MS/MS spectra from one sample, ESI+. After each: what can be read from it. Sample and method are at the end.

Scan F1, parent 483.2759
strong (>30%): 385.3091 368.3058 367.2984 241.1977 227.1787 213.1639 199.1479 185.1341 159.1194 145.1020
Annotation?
Likely formula C26H46O8S ([M+H-2H2O]+, ion C26H43O6S+). RT 4.6 min.

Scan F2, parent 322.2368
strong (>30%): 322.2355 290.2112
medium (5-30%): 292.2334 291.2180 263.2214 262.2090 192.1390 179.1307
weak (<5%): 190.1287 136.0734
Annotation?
Best ion formula, uncertain: C19H32NO3+. A better scan would help confirm this. (p = 0.78). RT 4.4 min.
Peaks:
  m/z 179.1307 C11H17NO+•
  m/z 192.1390 C12H18NO+
  m/z 290.2112 C18H28NO2+ (loss of CH4O)
  m/z 291.2180 C18H29NO2+•
  m/z 322.2355 C19H32NO3+ precursor

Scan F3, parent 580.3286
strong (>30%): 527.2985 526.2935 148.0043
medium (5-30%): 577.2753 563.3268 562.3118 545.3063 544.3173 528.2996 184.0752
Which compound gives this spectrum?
Best ion formula, uncertain: C29H51NNaO7S+. Likely class: Steroids and steroid derivatives. (p = 0.82). RT 4.9 min.
Peaks:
  m/z 148.0043 C2H7NNaO3S+

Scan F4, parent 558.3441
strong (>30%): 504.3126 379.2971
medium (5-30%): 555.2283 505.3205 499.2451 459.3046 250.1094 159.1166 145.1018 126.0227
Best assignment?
Tentatively CC(CCCC(C)C1CCC2C3C(O)CC4CC(O)CCC4(C)C3CC(O)C12C)C(=O)NCCS(=O)(=O)O or a related isomer (C29H51NO7S, [M+H]+). Likely class: Steroids and steroid derivatives. (p = 0.50). RT 4.9 min.
Peaks:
  m/z 126.0227 C2H8NO3S+
  m/z 145.1018 C11H13+
  m/z 159.1166 C12H15+
  m/z 250.1094 C10H20NO4S+
  m/z 379.2971 C27H39O+
  m/z 504.3126 C29H46NO4S+ (loss of 3 H2O)
  m/z 505.3205 C26H49O7S+ (loss of C3H3N)
Ranked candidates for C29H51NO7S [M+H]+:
  CC(CCCC(C)C1CCC2C3C(O)CC4CC(O)CCC4(C)C3CC(O)C12C)C(=O)NCCS(=O)(=O)O: 40%
  CC(CCCC(C)C1CCC2C3C(O)CC4CC(O)CC(O)C4(C)C3CCC12C)C(=O)NCCS(=O)(=O)O: 6%
  not listed: 54%

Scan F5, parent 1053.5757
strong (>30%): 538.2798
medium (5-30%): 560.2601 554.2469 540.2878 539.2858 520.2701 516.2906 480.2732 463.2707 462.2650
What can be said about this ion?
Ion formula C52H90N2NaO14S2+; adduct and structure open. Much of the strong signal is not assigned to this ion. RT 4.3 min.

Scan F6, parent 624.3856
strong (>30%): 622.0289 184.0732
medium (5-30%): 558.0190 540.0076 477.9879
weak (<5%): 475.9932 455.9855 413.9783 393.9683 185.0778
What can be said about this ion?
Best ion formula, uncertain: C30H59NO10P+. Much of the strong signal is not assigned to this ion. RT 6.1 min.

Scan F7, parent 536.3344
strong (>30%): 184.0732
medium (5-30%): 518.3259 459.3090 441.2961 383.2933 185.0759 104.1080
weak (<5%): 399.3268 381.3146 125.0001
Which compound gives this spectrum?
Likely the lipid PC 18:1 (C26H50NO8P, [M+H]+). (p = 0.84). RT 4.9 min.
Peaks:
  m/z 383.2933 C19H44O5P+
  m/z 441.2961 C21H46O7P+ (loss of C5H5NO)
  m/z 459.3090 C21H48O8P+ (loss of C5H3N)
  m/z 518.3259 C26H49NO7P+ (loss of H2O)

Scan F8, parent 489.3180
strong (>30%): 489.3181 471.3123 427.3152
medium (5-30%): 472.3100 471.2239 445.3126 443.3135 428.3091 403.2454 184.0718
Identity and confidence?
Ion formula C27H46NaO6+; adduct and structure open. A better scan would help confirm this. RT 5.2 min.

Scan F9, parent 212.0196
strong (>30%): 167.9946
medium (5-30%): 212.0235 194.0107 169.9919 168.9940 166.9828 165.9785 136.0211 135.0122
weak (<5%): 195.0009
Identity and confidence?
Ion formula C9H10NOS2+; adduct and structure open. A better scan would help confirm this. RT 4.1 min.

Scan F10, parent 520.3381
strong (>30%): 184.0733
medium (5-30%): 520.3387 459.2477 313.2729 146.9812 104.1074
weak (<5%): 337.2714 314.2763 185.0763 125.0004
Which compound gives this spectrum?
Tentatively the lipid LPC 18:2 (C26H50NO7P, [M+H]+). (p = 0.54). RT 5.8 min.
Peaks:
  m/z 104.1074 C5H14NO+
  m/z 125.0004 C2H6O4P+
  m/z 313.2729 C19H37O3+
  m/z 520.3387 C26H51NO7P+ precursor

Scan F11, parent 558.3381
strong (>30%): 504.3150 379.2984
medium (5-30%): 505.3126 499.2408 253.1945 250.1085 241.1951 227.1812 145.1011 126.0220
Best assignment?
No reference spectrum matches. No formula scored well. Fragments with one fitting formula: 145.1011 C11H13+. RT 4.9 min.

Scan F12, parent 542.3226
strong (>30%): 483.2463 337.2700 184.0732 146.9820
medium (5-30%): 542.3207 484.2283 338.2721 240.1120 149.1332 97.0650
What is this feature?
Likely formula C26H50NO7P ([M+Na]+, ion C26H50NNaO7P+). Likely class: Glycerophospholipids. (p = 0.94). RT 5.6 min.
Peaks:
  m/z 97.0650 C6H9O+
  m/z 146.9820 C2H5NaO4P+
  m/z 149.1332 C11H17+
  m/z 337.2700 C19H38NaO3+
  m/z 483.2463 C23H41NaO7P+ (loss of C3H9N)
  m/z 542.3207 C26H50NNaO7P+ precursor

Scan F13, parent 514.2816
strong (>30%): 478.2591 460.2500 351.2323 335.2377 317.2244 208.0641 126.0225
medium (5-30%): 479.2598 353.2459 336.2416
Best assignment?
[M+H]+ of C26H43NO7S; best candidate, uncertain: 7-oxo-taurodeoxycholate, CC(CCC(=O)NCCS(=O)(=O)O)C1CCC2C3C(=O)CC4CC(O)CCC4(C)C3CC(O)C12C. Likely class: Steroids and steroid derivatives. (p = 0.51). RT 3.9 min.
Peaks:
  m/z 126.0225 C2H8NO3S+
  m/z 208.0641 C7H14NO4S+
  m/z 317.2244 C24H29+
  m/z 335.2377 C24H31O+
  m/z 351.2323 C24H31O2+
  m/z 353.2459 C24H33O2+
  m/z 460.2500 C26H38NO4S+ (loss of 3 H2O)
  m/z 478.2591 C26H40NO5S+ (loss of 2 H2O)
Ranked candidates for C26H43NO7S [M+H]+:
  7-oxo-taurodeoxycholate, CC(CCC(=O)NCCS(=O)(=O)O)C1CCC2C3C(=O)CC4CC(O)CCC4(C)C3CC(O)C12C: 51%
  not listed: 49%

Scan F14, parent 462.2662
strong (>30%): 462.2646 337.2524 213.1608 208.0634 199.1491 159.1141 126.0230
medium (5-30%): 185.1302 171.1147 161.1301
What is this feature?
Ion formula C26H40NO4S+; adduct and structure open. RT 3.7 min.

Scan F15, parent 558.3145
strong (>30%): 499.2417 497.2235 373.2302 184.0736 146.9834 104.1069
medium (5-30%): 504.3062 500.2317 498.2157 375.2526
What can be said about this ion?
Best ion formula, uncertain: C26H50NNaO8P+. (p = 0.56). RT 5.0 min.
Peaks:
  m/z 104.1069 C5H14NO+
  m/z 146.9834 C4H4O4P+
  m/z 499.2417 C23H41NaO8P+ (loss of C3H9N)

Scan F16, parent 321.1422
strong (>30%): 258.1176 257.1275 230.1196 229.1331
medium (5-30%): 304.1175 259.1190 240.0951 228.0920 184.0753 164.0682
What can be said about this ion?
Likely formula C16H20N2O5 ([M+H]+, ion C16H21N2O5+). (p = 0.75). RT 3.5 min.
Peaks:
  m/z 229.1331 C14H17N2O+ (loss of C2H4O4)
  m/z 257.1275 C15H17N2O2+ (loss of CH2O2 + H2O)
  m/z 304.1175 C16H18NO5+ (loss of NH3)

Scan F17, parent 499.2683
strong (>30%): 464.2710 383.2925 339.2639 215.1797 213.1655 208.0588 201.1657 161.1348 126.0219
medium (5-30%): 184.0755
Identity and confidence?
Best ion formula, uncertain: C26H43O7S+. A better scan would help confirm this. RT 4.9 min.

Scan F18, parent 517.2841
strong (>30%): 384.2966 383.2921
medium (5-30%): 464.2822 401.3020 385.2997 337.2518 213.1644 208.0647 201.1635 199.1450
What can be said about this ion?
Best ion formula, uncertain: C26H45O8S+. A better scan would help confirm this. Much of the strong signal is not assigned to this ion. RT 4.8 min.

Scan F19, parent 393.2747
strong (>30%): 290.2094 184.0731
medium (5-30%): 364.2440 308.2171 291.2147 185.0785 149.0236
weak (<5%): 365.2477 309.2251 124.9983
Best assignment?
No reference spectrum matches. Ranked ion formulas (unconfirmed): C22H37N2O4+ (score 0.14, explains 56%). RT 6.1 min.

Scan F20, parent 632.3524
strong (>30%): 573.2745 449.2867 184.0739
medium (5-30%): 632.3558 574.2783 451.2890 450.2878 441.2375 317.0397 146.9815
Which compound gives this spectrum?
Tentatively the lipid PC 21:1;O2 (C29H56NO10P, [M+Na]+). (p = 0.55). RT 6.1 min.
Peaks:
  m/z 146.9815 C2H5NaO4P+
  m/z 441.2375 C21H39NaO6P+
  m/z 632.3558 C29H56NNaO10P+ precursor

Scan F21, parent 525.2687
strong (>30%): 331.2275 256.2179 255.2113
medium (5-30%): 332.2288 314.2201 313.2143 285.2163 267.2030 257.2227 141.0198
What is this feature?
Best ion formula, uncertain: C27H41O10+. A better scan would help confirm this. (p = 0.82). RT 4.1 min.
Peaks:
  m/z 255.2113 C19H27+
  m/z 256.2179 C19H28+•
  m/z 313.2143 C21H29O2+
  m/z 331.2275 C21H31O3+
Ranked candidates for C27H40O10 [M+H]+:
  CC12CC(=O)C3C(CCC4CC(O)CCC43C)C1CCC2C(=O)COC1OC(C(=O)O)C(O)C(O)C1O: 6%
  CC12CC(=O)C3C(CCC4CC(OC5OC(C(=O)O)C(O)C(O)C5O)CCC43C)C1CCC2C(=O)CO: 5%
  not listed: 89%

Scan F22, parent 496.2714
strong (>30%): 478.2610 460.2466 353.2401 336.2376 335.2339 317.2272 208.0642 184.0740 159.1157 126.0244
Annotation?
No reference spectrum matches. No formula scored well. Precursor loses H2O to 478.2610. RT 3.9 min.

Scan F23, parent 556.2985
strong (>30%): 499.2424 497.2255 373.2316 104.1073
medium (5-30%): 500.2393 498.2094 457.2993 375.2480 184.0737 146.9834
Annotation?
Likely the lipid PC 18:2 (C26H48NO8P, [M+Na]+). A better scan would help confirm this. (p = 0.77). RT 5.0 min.
Peaks:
  m/z 104.1073 C5H14NO+
  m/z 146.9834 C4H4O4P+
  m/z 375.2480 C21H36NaO4+
  m/z 497.2255 C23H39NaO8P+ (loss of C3H9N)
  m/z 499.2424 C23H41NaO8P+ (loss of C3H7N)
  m/z 500.2393 C22H40NNaO8P+ (loss of C4H8)

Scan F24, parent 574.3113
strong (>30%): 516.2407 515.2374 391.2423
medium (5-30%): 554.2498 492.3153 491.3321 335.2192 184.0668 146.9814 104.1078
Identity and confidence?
Tentatively the lipid PC 18:1;O (C26H50NO9P, [M+Na]+). (p = 0.56). RT 4.5 min.
Peaks:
  m/z 104.1078 C5H14NO+
  m/z 146.9814 C2H5NaO4P+
  m/z 335.2192 C18H32NaO4+
  m/z 515.2374 C23H41NaO9P+ (loss of C3H9N)

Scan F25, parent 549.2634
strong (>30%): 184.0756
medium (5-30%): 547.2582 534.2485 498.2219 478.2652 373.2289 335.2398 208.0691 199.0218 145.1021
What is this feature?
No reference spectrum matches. No formula scored well. Fragments with one fitting formula: 145.1021 C11H13+. RT 3.9 min.

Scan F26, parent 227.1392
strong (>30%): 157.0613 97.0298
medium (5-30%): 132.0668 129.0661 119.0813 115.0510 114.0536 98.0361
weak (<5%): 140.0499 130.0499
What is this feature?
[M+H]+ of C11H18N2O3; best candidate, uncertain: pentobarbital, CCCC(C)C1(CC)C(=O)NC(=O)NC1=O. Likely class: Azolidines. (p = 0.57). RT 4.0 min.
Peaks:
  m/z 115.0510 C4H7N2O2+
  m/z 119.0813 C4H11N2O2+
  m/z 129.0661 C5H9N2O2+ (loss of C6H10O)
  m/z 130.0499 C5H8NO3+ (loss of C6H11N)
  m/z 157.0613 C6H9N2O3+ (loss of C5H10)
Ranked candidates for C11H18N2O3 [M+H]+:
  pentobarbital, CCCC(C)C1(CC)C(=O)NC(=O)NC1=O: 57%
  5-ethyl-5-pentan-3-yl-1,3-diazinane-2,4,6-trione, CCC(CC)C1(CC)C(=O)NC(=O)NC1=O: 6%
  Amobarbital, CCC1(CCC(C)C)C(=O)N=C(O)NC1=O: 6%
  5-ethyl-1-pentan-2-yl-1,3-diazinane-2,4,6-trione, CCCC(C)N1C(=O)NC(=O)C(CC)C1=O: 5%
  not listed: 26%

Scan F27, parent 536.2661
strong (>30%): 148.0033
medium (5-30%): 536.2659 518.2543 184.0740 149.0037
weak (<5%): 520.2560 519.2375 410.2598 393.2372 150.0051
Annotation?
Tentatively CC(CCC(=O)NCCS(=O)(=O)O)C1CCC2C3C(O)CC4CC(O)CCC4(C)C3CC(=O)C12C or a related isomer (C26H43NO7S, [M+Na]+). Likely class: Steroids and steroid derivatives. (p = 0.58). RT 3.6 min.
Peaks:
  m/z 518.2543 C26H41NNaO6S+ (loss of H2O)
  m/z 519.2375 C26H40NaO7S+ (loss of NH3)
  m/z 536.2659 C26H43NNaO7S+ precursor

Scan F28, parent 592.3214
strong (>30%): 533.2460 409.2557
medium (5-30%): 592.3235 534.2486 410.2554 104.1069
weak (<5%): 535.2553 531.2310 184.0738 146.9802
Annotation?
Tentatively the lipid LPC 18:1;O3 (C26H52NO10P, [M+Na]+). Another ion of the same compound would help confirm this. (p = 0.85). RT 3.8 min.
Peaks:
  m/z 104.1069 C5H14NO+
  m/z 533.2460 C23H43NaO10P+ (loss of C3H9N)
  m/z 592.3235 C26H52NNaO10P+ precursor

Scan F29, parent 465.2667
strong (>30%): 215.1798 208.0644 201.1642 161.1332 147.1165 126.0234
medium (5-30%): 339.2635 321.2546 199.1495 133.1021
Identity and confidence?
Likely formula C26H44O7S ([M+H-2H2O]+, ion C26H41O5S+). Likely class: Steroids and steroid derivatives. (p = 0.86). RT 4.6 min.
Peaks:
  m/z 133.1021 C10H13+
  m/z 147.1165 C11H15+
  m/z 161.1332 C12H17+
  m/z 201.1642 C15H21+
  m/z 215.1798 C16H23+
Ranked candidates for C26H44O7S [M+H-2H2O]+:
  CC(CCC(=O)OCCS(=O)(=O)O)C1CCC2C3C(O)CC4CC(O)CCC4(C)C3CCC12C (in silico): 14%
  CCOC(=O)CCC(C)C1CCC2C3C(O)CC4CC(OS(=O)(=O)O)CCC4(C)C3CCC12C (in silico): 5%
  CCC1C(O)C2C3CCC(C(C)CCC(=O)OS(=O)(=O)O)C3(C)CCC2C2(C)CCC(O)CC12: 3%
  not listed: 78%

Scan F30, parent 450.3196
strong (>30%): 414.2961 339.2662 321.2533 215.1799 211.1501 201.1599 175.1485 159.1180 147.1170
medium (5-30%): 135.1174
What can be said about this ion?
Ion formula C26H44NO5+; adduct and structure open. Likely class: Steroids and steroid derivatives. (p = 1.00). RT 5.1 min.
Peaks:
  m/z 135.1174 C10H15+
  m/z 147.1170 C11H15+
  m/z 175.1485 C13H19+
  m/z 215.1799 C16H23+
  m/z 339.2662 C24H35O+

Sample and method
Source given for the study: animalia
MS platform: maXis
Preparation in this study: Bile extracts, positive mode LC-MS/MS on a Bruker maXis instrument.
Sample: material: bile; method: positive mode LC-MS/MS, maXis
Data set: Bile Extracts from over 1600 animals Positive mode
Tags: Bile Acids, Animals, Bile Salts
